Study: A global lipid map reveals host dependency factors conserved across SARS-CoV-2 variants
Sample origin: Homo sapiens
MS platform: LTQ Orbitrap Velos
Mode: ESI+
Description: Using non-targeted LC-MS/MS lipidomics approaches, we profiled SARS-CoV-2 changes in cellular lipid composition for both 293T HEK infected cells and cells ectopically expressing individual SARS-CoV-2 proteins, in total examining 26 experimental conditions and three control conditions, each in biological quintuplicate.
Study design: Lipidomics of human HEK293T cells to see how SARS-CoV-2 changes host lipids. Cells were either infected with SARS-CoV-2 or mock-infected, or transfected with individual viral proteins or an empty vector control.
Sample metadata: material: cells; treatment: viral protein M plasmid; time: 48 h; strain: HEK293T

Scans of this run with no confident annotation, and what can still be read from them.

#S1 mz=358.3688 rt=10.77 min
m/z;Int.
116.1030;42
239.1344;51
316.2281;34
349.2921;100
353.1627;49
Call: Composition C22H48NO2+; not identified further.

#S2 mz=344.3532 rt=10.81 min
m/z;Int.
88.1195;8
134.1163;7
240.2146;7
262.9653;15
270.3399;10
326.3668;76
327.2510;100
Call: Best ion formula, uncertain: C21H46NO2+. Some main peaks are unassigned, so the spectrum may be mixed.

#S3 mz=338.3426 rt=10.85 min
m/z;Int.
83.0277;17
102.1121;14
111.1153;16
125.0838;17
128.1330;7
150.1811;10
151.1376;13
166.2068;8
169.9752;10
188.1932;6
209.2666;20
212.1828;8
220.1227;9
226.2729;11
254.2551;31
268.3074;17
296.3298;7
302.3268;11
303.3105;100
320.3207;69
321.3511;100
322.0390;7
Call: Best ion formula, uncertain: C22H44NO+. This scan alone may not settle the call. Some main peaks are unassigned, so the spectrum may be mixed.

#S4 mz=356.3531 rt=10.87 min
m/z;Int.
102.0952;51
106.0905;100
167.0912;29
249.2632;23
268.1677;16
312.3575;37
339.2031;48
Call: Best ion formula, uncertain: C22H46NO2+. Some main peaks are unassigned, so the spectrum may be mixed.

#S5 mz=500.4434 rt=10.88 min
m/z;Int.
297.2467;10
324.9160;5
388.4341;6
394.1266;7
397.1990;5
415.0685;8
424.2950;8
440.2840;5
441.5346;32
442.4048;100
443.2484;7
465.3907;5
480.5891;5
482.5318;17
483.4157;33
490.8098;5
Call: Best ion formula, uncertain: C28H58N3O4+.

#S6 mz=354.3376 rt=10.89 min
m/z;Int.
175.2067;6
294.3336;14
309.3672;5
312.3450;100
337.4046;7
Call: Composition C22H44NO2+; not identified further. This ion alone may not settle the call. Some main peaks are unassigned, so the spectrum may be mixed.

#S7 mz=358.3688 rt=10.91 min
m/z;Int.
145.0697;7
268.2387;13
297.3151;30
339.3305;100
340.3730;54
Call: Composition C22H48NO2+; not identified further.

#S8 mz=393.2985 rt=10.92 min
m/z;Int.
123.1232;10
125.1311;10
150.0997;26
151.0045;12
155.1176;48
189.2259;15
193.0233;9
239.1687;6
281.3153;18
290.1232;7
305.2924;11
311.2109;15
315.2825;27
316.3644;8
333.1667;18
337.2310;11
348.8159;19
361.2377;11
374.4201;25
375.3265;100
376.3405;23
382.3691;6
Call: Best ion formula, uncertain: C22H42NaO4+. This ion alone may not settle the call. Some main peaks are unassigned, so the spectrum may be mixed.
